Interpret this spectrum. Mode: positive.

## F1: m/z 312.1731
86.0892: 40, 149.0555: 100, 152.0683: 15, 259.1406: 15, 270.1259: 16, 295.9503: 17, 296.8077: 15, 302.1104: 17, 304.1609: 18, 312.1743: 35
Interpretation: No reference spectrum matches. No confident formula. Losses from the precursor: C3H6 to 270.1259. RT = 2.3 min

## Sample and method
Organism: Homo sapiens
Mass spectrometer: maXis
Material: feces
Clinical group: healthy
Study: DrugMetabolism
